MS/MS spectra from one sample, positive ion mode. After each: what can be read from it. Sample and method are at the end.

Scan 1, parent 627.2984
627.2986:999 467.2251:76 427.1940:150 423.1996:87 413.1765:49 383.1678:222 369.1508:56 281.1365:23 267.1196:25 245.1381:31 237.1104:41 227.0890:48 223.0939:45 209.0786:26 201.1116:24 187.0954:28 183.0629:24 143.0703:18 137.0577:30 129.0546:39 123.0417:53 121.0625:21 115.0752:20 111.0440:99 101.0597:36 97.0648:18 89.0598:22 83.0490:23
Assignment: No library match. Formula: undetermined. Low-mass fragments fit 143.0703 C7H11O3+, 129.0546 C6H9O3+, 115.0752 C6H11O2+, 111.0440 C6H7O2+, 101.0597 C5H9O2+, 97.0648 C6H9O+, 89.0598 C4H9O2+, 83.0490 C5H7O+. Retention 9.8 min.

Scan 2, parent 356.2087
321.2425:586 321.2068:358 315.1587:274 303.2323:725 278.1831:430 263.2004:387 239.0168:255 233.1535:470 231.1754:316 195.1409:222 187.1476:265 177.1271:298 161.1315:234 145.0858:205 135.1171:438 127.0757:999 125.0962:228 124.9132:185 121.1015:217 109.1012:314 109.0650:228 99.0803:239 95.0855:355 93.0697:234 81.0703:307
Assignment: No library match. Formula: undetermined. Low-mass fragments fit 145.0858 C7H13O3+, 135.1171 C10H15+, 127.0757 C7H11O2+, 125.0962 C8H13O+, 121.1015 C9H13+, 109.1012 C8H13+, 109.0650 C7H9O+, 99.0803 C6H11O+, 95.0855 C7H11+, 93.0697 C7H9+, 81.0703 C6H9+. Retention 9.7 min.

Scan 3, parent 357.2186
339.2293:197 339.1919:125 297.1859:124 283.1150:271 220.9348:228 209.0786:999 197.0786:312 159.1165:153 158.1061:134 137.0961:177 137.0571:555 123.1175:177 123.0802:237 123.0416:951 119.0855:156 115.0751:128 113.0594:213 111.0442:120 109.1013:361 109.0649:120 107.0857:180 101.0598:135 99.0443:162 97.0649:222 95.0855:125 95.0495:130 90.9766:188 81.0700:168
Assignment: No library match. Formula: undetermined. Low-mass fragments fit 159.1165 C12H15+, 137.0961 C9H13O+, 123.0802 C8H11O+, 119.0855 C9H11+, 115.0751 C6H11O2+, 113.0594 C6H9O2+, 111.0442 C6H7O2+, 109.1013 C8H13+, 109.0649 C7H9O+, 107.0857 C8H11+, 101.0598 C5H9O2+, 99.0443 C5H7O2+, 97.0649 C6H9O+, 95.0855 C7H11+, 95.0495 C6H7O+, 81.0700 C6H9+. Retention 9.8 min.

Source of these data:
Source given for the study: environmental samples
Mass spectrometer: Q Exactive
Setting: dark incubation experiment
Material: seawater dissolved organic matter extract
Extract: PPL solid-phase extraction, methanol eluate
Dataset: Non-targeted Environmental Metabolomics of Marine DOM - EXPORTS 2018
